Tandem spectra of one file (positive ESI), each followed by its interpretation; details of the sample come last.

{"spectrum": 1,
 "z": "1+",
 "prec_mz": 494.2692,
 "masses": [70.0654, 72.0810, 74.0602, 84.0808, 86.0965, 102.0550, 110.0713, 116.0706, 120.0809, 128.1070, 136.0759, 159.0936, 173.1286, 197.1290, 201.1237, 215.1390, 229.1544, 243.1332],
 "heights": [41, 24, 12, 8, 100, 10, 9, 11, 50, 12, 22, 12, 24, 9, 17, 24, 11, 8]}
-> By mass alone: 120.0809 C8H10N+, 116.0706 C5H10NO2+, 102.0550 C4H8NO2+, 86.0965 C5H12N+, 84.0808 C5H10N+, 74.0602 C3H8NO+, 72.0810 C4H10N+, 70.0654 C4H8N+. No formula scored well. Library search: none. RT 2.4 min.

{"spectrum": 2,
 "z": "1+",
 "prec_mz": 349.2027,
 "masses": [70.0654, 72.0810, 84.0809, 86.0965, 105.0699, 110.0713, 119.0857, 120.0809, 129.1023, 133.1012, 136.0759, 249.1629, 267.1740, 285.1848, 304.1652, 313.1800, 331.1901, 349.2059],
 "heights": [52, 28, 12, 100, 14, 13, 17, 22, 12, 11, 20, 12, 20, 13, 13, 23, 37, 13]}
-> Neutral losses: 2 H2O to 313.1800. By mass alone: 133.1012 C10H13+, 120.0809 C8H10N+, 119.0857 C9H11+, 105.0699 C8H9+, 86.0965 C5H12N+, 84.0809 C5H10N+, 72.0810 C4H10N+, 70.0654 C4H8N+. Ranked ion formulas (unconfirmed): C21H25N4O+ (91% of fragment height). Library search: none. RT 2.4 min.

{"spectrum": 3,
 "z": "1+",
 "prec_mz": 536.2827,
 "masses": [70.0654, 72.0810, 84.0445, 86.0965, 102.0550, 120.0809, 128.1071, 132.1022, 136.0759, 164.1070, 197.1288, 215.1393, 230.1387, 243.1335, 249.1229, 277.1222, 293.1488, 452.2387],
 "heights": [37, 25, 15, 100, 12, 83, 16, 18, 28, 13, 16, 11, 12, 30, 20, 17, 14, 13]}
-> By mass alone: 120.0809 C8H10N+, 102.0550 C4H8NO2+, 86.0965 C5H12N+, 84.0445 C4H6NO+, 72.0810 C4H10N+, 70.0654 C4H8N+. No formula scored well. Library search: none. RT 2.4 min.

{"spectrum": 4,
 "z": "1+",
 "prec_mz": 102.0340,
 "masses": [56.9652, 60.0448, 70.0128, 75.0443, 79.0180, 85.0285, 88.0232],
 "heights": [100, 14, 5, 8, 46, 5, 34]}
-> No formula scored well. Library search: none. RT 2.4 min.

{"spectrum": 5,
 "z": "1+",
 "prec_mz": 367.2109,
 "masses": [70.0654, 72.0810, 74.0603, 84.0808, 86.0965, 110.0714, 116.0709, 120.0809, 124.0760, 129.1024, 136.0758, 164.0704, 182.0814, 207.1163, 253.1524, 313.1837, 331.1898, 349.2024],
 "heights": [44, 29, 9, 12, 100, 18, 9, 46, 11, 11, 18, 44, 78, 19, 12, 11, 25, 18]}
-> Neutral losses: H2O to 349.2024, 2 H2O to 331.1898. By mass alone: 120.0809 C8H10N+, 116.0709 C5H10NO2+, 86.0965 C5H12N+, 84.0808 C5H10N+, 74.0603 C3H8NO+, 72.0810 C4H10N+, 70.0654 C4H8N+. No formula scored well. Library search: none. RT 2.4 min.

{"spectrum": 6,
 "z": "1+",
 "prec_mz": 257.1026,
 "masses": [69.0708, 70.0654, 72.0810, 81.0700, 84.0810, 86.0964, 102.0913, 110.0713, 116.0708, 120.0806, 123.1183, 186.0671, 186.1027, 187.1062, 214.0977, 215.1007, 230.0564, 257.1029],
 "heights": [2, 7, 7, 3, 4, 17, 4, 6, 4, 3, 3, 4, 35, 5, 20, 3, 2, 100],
 "assignment": ["C5H9+", "C4H8N+", "", "C6H9+", "", "", "", "C5H8N3+", "", "C8H10N+", "", "C10H8N3O+ (C3H5NO lost)", "C11H12N3+ (C2HNO2 lost)", "", "C12H12N3O+ (HNCO lost)", "", "", "precursor"]}
-> [M+H]+ of C13H12N4O2, probably Lumiflavin, Cc1cc2nc3c(O)nc(=O)nc-3n(C)c2cc1C. Likely class: Pteridines and derivatives. (p = 0.77). RT 2.4 min.
Structure candidates for C13H12N4O2 [M+H]+, most likely first: Lumiflavin, Cc1cc2nc3c(O)nc(=O)nc-3n(C)c2cc1C (0.77); other (0.23)

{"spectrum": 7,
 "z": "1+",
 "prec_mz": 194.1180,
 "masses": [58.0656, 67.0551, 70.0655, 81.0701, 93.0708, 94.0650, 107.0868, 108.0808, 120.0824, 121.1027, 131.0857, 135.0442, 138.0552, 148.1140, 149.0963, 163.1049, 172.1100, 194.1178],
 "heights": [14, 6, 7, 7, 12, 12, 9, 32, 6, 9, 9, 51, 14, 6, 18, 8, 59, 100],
 "assignment": ["C3H8N+", "C5H7+", "C4H8N+", "C6H9+", "C7H9+", "C6H8N+", "C8H11+ (C3H5NO2 lost)", "C7H10N+ (C4H6O2 lost)", "", "", "C10H11+ (CH5NO2 lost)", "C8H7O2+ (C3H9N lost)", "C7H8NO2+ (C4H8 lost)", "", "C10H13O+ (CH3NO lost)", "", "", "precursor"]}
-> Likely formula C11H15NO2 ([M+H]+, ion C11H16NO2+). (p = 0.82). RT 2.4 min.

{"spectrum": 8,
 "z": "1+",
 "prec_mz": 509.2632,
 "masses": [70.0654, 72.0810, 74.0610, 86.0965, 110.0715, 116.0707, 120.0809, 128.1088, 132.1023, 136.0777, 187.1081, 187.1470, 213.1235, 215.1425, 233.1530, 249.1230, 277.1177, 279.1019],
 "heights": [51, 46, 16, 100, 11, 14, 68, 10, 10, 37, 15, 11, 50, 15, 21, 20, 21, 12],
 "assignment": ["C4H8N+", "C4H10N+", "C3H8NO+", "C5H12N+", "C5H8N3+", "C5H10NO2+", "C8H10N+", "", "C6H14NO2+", "", "C8H15N2O3+", "C14H19+", "C10H17N2O3+", "C15H19O+", "C15H21O2+", "C13H17N2O3+", "C14H17N2O4+", "C18H15O3+"]}
-> Likely formula C24H36N4O8 ([M+H]+, ion C24H37N4O8+). A better scan would help confirm this. (p = 0.78). RT 2.4 min.

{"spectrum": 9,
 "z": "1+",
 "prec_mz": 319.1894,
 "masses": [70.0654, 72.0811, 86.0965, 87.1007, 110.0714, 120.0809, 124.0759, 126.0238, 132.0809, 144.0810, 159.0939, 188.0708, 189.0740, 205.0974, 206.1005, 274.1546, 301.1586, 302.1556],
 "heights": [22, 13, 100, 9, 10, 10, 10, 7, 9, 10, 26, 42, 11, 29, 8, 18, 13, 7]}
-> By mass alone: 144.0810 C10H10N+, 132.0809 C9H10N+, 120.0809 C8H10N+, 86.0965 C5H12N+, 72.0811 C4H10N+, 70.0654 C4H8N+. No formula scored well. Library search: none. RT 2.4 min.

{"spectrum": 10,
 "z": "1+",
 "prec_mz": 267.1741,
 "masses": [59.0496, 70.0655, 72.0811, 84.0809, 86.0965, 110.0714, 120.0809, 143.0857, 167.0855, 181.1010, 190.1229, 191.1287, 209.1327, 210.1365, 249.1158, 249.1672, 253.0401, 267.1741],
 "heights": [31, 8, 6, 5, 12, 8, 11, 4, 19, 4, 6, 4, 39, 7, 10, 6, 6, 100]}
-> By mass alone: 143.0857 C11H11+, 86.0965 C5H12N+, 72.0811 C4H10N+, 59.0496 C3H7O+. No formula scored well. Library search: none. RT 2.4 min.

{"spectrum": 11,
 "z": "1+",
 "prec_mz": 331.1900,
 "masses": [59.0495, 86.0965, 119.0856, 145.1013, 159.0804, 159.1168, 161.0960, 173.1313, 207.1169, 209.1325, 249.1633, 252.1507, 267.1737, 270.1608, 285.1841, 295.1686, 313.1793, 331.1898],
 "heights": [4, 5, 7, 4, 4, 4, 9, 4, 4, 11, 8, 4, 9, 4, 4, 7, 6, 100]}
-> Neutral losses: H2O to 313.1793, 2 H2O to 295.1686, CH2O2 to 285.1841, CH2O2 + H2O to 267.1737. By mass alone: 159.1168 C12H15+, 145.1013 C11H13+, 119.0856 C9H11+, 86.0965 C5H12N+, 59.0495 C3H7O+. No formula scored well. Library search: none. RT 2.5 min.

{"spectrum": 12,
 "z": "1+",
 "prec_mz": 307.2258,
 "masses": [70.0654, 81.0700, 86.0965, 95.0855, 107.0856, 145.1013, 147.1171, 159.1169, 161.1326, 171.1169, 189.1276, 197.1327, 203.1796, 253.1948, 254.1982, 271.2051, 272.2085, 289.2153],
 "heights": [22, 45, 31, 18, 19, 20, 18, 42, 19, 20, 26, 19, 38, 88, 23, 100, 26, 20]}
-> Neutral losses: H2O to 289.2153, 2 H2O to 271.2051, 3 H2O to 253.1948. By mass alone: 161.1326 C12H17+, 159.1169 C12H15+, 147.1171 C11H15+, 145.1013 C11H13+, 107.0856 C8H11+, 95.0855 C7H11+, 86.0965 C5H12N+, 81.0700 C6H9+, 70.0654 C4H8N+. No formula scored well. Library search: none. RT 2.5 min.

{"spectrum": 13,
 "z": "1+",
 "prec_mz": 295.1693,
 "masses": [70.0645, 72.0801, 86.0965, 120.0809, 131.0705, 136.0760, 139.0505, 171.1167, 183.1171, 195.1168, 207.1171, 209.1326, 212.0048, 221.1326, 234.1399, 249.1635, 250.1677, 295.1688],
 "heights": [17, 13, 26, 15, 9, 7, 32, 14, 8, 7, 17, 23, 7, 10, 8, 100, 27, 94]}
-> Neutral losses: CH2O2 to 249.1635. By mass alone: 171.1167 C13H15+, 120.0809 C8H10N+, 86.0965 C5H12N+, 72.0801 C4H10N+, 70.0645 C4H8N+. No formula scored well. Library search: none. RT 2.5 min.

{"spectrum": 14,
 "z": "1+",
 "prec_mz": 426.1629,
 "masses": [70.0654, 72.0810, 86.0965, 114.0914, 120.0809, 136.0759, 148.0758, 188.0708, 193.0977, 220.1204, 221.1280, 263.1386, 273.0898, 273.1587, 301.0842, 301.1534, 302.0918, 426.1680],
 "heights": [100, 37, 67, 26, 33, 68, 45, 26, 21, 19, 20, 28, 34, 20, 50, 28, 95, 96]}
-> By mass alone: 120.0809 C8H10N+, 86.0965 C5H12N+, 72.0810 C4H10N+, 70.0654 C4H8N+. No formula scored well. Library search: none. RT 2.5 min.

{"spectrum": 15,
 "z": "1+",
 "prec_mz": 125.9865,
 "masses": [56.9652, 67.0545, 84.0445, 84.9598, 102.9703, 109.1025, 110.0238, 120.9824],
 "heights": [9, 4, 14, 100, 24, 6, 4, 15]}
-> Reads as calcium adduct ion (CaC3H4NO2+). (p = 0.65). RT 2.5 min.

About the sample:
Sample origin: Mus musculus
MS platform: Q-Exactive
Preparation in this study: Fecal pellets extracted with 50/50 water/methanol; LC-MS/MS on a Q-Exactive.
Sample: dose: 8 weeks; cage: 3; time: collection 6; genotype: LDLR knockout; treatment: room air control; extract: 50/50 water/methanol; latitude and longitude as deposited: 32.84 N, 117.26 W; medium: high-fat diet; material: feces; setting: On counter
Study: Mouse Fecal Metabolites
